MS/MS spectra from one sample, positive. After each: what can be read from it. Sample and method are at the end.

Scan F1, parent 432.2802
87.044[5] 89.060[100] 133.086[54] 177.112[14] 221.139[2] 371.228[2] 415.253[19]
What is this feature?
Likely Nonaethylene glycol, OCCOCCOCCOCCOCCOCCOCCOCCOCCO (C18H38O10, [M+NH4]+). Class: Organooxygen compounds. Elutes at 154 s.
Chance of each structure for C18H38O10 [M+NH4]+: Nonaethylene glycol, OCCOCCOCCOCCOCCOCCOCCOCCOCCO 0.88; something else 0.12
Fragment ions: 415.253: C18H39O10+ loss of NH3; 177.112: C8H17O4+ (*CCOCCOCCOCCO); 89.060: C4H9O2+ (*CCOCCO); 87.044: C4H7O2+

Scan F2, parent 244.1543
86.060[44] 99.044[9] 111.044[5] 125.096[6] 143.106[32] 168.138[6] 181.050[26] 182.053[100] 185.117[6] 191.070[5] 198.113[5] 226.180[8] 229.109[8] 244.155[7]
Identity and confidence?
Composition C12H22NO4+; not identified further. Another ion of the same compound would help confirm this. Elutes at 124 s.

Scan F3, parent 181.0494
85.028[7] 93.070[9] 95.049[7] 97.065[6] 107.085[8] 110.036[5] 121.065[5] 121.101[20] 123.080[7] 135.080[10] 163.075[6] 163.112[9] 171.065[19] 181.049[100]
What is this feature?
Composition C9H9O4+; not identified further. Elutes at 152 s.

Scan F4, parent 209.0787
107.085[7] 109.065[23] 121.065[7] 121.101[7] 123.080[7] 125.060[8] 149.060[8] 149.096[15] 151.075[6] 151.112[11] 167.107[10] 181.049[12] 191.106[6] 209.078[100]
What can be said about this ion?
C9H14NaO4+; most likely C9H14O4 as [M+Na]+. No structure assigned. Another ion of the same compound would help confirm this. Elutes at 141 s.
Fragment ions: 209.078: C9H14NaO4+ (precursor); 151.075: C9H11O2+ loss of H3NaO2; 149.060: C9H9O2+ loss of H5NaO2; 125.060: C7H9O2+ loss of C2H5NaO2; 121.065: C8H9O+ loss of CH5NaO3; 109.065: C7H9O+; 107.085: C8H11+

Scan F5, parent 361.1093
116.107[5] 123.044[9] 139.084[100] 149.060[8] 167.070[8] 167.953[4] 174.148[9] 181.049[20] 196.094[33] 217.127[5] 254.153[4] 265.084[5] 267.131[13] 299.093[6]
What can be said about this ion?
By mass alone: 123.044 C7H7O2+, 116.107 C6H14NO+. Elutes at 124 s.

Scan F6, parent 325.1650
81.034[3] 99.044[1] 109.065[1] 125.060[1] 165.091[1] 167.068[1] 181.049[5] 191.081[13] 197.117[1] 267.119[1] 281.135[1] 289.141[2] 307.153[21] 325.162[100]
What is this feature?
By mass alone: 109.065 C7H9O+, 99.044 C5H7O2+, 81.034 C5H5O+. Elutes at 145 s.

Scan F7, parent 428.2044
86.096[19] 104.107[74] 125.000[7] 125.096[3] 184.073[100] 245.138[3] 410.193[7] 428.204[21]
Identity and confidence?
Probably LPC 9:1;O2, C17H34NO9P, as [M+H]+. Elutes at 156 s.
Fragment ions: 428.204: C17H35NO9P+ (precursor); 410.193: C17H33NO8P+ loss of H2O; 184.073: C5H15NO4P+; 125.000: C2H6O4P+; 104.107: C5H14NO+; 86.096: C5H12N+

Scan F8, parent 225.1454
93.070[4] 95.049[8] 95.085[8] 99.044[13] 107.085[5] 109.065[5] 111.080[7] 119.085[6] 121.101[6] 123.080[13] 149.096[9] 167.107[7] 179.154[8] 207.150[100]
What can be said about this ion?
By mass alone: 149.096 C10H13O+. Elutes at 144 s.

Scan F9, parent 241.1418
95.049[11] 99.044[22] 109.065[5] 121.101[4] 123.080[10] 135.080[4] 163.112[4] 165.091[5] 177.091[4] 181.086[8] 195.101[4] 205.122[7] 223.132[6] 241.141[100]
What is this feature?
Neutral losses: H2O to 223.132, 2 H2O to 205.122, C2H6O to 195.101. By mass alone: 163.112 C11H15O+, 109.065 C7H9O+, 99.044 C5H7O2+, 95.049 C6H7O+. Elutes at 132 s.

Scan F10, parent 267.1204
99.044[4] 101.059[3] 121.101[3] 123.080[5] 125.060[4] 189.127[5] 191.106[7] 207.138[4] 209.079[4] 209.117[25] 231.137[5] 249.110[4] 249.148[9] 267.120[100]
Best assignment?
C12H20NaO5+; most likely C12H20O5 as [M+Na]+. No structure assigned. Elutes at 115 s.
Fragment ions: 267.120: C12H20NaO5+ (precursor); 249.110: C12H18NaO4+ loss of H2O; 209.117: C12H17O3+ loss of H3NaO2; 209.079: C9H14NaO4+ loss of C3H6O; 191.106: C12H15O2+ loss of H5NaO3; 125.060: C7H9O2+; 101.059: C5H9O2+; 99.044: C5H7O2+

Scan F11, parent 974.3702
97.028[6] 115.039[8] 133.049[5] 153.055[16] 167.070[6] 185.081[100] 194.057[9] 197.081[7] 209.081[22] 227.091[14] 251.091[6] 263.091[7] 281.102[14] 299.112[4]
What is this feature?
Tentative composition C40H64NO26+. Elutes at 130 s.
Fragment ions: 281.102: C14H17O6+; 263.091: C14H15O5+; 251.091: C13H15O5+; 227.091: C11H15O5+; 209.081: C11H13O4+; 197.081: C10H13O4+; 185.081: C9H13O4+; 167.070: C9H11O3+; 153.055: C8H9O3+; 133.049: C5H9O4+; 115.039: C5H7O3+; 97.028: C5H5O2+

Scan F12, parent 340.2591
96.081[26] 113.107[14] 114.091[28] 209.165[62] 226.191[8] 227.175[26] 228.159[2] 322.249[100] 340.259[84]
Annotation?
Likely O=C1CCCCCNC(=O)CCCCCNC(=O)CCCCCN1 (C18H33N3O3, [M+H]+). Class: Lactams. Elutes at 144 s.
Chance of each structure for C18H33N3O3 [M+H]+: O=C1CCCCCNC(=O)CCCCCNC(=O)CCCCCN1 0.75; something else 0.25
Fragment ions: 340.259: C18H34N3O3+ (precursor); 322.249: C18H32N3O2+ loss of H2O; 227.175: C12H23N2O2+; 226.191: C12H24N3O+; 209.165: C12H21N2O+; 114.091: C6H12NO+; 113.107: C6H13N2+; 96.081: C6H10N+

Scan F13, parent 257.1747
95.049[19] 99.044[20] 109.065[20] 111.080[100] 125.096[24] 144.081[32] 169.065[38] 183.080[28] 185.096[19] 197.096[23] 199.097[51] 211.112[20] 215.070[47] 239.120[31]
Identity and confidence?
Composition C14H25O4+; not identified further. This scan alone may not settle the call. Elutes at 153 s.
Fragment ions: 199.097: C10H15O4+ loss of C4H10; 111.080: C7H11O+; 109.065: C7H9O+; 99.044: C5H7O2+; 95.049: C6H7O+

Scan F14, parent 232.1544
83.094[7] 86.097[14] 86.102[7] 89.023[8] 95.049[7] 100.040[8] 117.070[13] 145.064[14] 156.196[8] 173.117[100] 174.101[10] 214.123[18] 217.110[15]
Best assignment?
Composition C11H22NO4+; not identified further. This scan alone may not settle the call. Elutes at 140 s.
Fragment ions: 173.117: C9H17O3+ loss of C2H5NO; 117.070: C9H9+; 100.040: C4H6NO2+; 95.049: C6H7O+; 89.023: C3H5O3+; 86.097: C5H12N+

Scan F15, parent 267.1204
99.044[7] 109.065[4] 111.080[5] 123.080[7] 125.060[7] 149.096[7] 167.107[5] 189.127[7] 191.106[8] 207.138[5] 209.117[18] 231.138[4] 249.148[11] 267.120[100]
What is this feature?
C12H20NaO5+; most likely C12H20O5 as [M+Na]+. No structure assigned. Elutes at 139 s.
Fragment ions: 267.120: C12H20NaO5+ (precursor); 209.117: C12H17O3+ loss of H3NaO2; 191.106: C12H15O2+ loss of H5NaO3; 167.107: C10H15O2+; 149.096: C10H13O+; 125.060: C7H9O2+; 111.080: C7H11O+; 109.065: C7H9O+; 99.044: C5H7O2+

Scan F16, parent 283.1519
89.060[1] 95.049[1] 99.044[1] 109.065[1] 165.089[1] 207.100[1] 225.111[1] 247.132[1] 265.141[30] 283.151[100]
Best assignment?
C13H24NaO5+; most likely C13H24O5 as [M+Na]+. No structure assigned. Elutes at 144 s.
Fragment ions: 283.151: C13H24NaO5+ (precursor); 265.141: C13H22NaO4+ loss of H2O

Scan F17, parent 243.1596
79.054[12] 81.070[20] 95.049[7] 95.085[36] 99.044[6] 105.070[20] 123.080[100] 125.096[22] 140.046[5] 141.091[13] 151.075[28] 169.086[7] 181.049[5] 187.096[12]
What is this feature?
C13H23O4+; most likely C13H22O4 as [M+H]+. No structure assigned. Elutes at 144 s.
Fragment ions: 187.096: C9H15O4+ loss of C4H8; 169.086: C9H13O3+ loss of C4H10O; 141.091: C8H13O2+; 105.070: C8H9+; 99.044: C5H7O2+; 95.085: C7H11+; 95.049: C6H7O+; 81.070: C6H9+; 79.054: C6H7+

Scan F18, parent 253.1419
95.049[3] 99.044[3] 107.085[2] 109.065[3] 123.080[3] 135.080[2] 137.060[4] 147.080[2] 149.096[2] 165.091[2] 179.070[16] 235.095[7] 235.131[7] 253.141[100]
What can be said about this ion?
Neutral losses: H2O to 235.131. By mass alone: 149.096 C10H13O+, 109.065 C7H9O+, 107.085 C8H11+, 99.044 C5H7O2+, 95.049 C6H7O+. Elutes at 146 s.

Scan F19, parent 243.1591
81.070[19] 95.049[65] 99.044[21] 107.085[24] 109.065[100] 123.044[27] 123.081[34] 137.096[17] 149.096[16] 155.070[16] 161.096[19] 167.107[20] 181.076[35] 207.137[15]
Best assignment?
C13H23O4+; most likely C13H22O4 as [M+H]+. No structure assigned. Elutes at 117 s.
Fragment ions: 207.137: C13H19O2+ loss of 2 H2O; 167.107: C10H15O2+ loss of C3H8O2; 161.096: C11H13O+ loss of C2H10O3; 155.070: C8H11O3+ loss of C5H12O; 149.096: C10H13O+ loss of C3H10O3; 137.096: C9H13O+; 123.044: C7H7O2+; 109.065: C7H9O+; 107.085: C8H11+; 99.044: C5H7O2+; 95.049: C6H7O+; 81.070: C6H9+

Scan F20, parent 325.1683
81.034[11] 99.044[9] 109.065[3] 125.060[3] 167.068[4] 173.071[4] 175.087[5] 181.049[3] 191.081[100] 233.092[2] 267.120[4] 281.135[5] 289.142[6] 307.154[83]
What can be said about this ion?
By mass alone: 99.044 C5H7O2+, 81.034 C5H5O+. Elutes at 145 s.

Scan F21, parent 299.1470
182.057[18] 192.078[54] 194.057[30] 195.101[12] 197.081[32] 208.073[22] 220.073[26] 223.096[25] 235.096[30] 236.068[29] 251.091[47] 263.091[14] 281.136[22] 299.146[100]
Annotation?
Tentative composition C13H24NaO6+. This scan alone may not settle the call. Elutes at 128 s.

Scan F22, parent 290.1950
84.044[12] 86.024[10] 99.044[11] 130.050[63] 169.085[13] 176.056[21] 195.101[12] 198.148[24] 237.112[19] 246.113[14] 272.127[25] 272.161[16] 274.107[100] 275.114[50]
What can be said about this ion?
Tentative composition C14H28NO5+. This scan alone may not settle the call. Elutes at 139 s.

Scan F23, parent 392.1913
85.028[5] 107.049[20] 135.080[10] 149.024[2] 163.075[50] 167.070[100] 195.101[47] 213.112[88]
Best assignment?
[M+NH4]+ of C17H26O9; a weak lead is Dihydrosyringin, COc1cc(CCCO)cc(OC)c1OC1OC(CO)C(O)C(O)C1O or something close to it. Class: Organooxygen compounds. Elutes at 127 s.
Chance of each structure for C17H26O9 [M+NH4]+: Dihydrosyringin, COc1cc(CCCO)cc(OC)c1OC1OC(CO)C(O)C(O)C1O 0.60; something else 0.40
Fragment ions: 213.112: C11H17O4+; 195.101: C11H15O3+; 167.070: C9H11O3+; 163.075: C10H11O2+; 107.049: C7H7O+; 85.028: C4H5O2+

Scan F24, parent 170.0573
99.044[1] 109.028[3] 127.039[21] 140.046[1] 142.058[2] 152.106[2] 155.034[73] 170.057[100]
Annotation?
Tentative formulas, best first: C4H13NO4P+ 0.28. By mass alone: 155.034 C7H7O4+, 127.039 C6H7O3+. Elutes at 118 s.

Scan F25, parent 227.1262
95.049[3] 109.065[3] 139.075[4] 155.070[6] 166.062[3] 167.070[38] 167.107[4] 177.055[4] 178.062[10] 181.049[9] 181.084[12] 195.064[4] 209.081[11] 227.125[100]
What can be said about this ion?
Neutral losses: C2H6O to 181.084. By mass alone: 155.070 C8H11O3+, 109.065 C7H9O+, 95.049 C6H7O+. Elutes at 134 s.

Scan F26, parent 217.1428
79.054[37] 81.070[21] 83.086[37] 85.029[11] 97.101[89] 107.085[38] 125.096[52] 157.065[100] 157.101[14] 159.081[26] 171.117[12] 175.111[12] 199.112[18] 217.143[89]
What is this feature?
Composition C11H21O4+; not identified further. May be an in-source fragment. Elutes at 153 s.
Fragment ions: 217.143: C11H21O4+ (precursor); 107.085: C8H11+; 97.101: C7H13+; 85.029: C4H5O2+; 83.086: C6H11+; 81.070: C6H9+; 79.054: C6H7+

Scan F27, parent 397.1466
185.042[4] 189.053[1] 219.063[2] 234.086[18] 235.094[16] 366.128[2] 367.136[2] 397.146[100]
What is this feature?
[M+Na]+ of C17H26O9; a weak lead is Dihydrosyringin, COc1cc(CCCO)cc(OC)c1OC1OC(CO)C(O)C(O)C1O or something close to it. Class: Organooxygen compounds. Elutes at 127 s.
Chance of each structure for C17H26O9 [M+Na]+: Dihydrosyringin, COc1cc(CCCO)cc(OC)c1OC1OC(CO)C(O)C(O)C1O 0.54; something else 0.46
Fragment ions: 397.146: C17H26NaO9+ (precursor); 367.136: C16H24NaO8+ loss of CH2O; 235.094: C11H16NaO4+; 234.086: C11H15NaO4+•; 219.063: C10H12NaO4+; 185.042: C6H10NaO5+

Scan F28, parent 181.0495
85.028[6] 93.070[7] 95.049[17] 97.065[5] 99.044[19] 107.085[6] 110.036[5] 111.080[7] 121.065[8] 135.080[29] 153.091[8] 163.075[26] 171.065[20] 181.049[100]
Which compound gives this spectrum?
Composition C9H9O4+; not identified further. Elutes at 122 s.

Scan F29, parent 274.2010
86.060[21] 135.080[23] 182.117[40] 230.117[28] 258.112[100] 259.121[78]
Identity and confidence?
Tentative composition C14H28NO4+. This scan alone may not settle the call. Elutes at 131 s.

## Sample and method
Study organism: Homo sapiens
Acquired on: Q Exactive
This injection: extract: ethanol; material: surface swab; setting: house
Title: Homechem LCMS data
MassIVE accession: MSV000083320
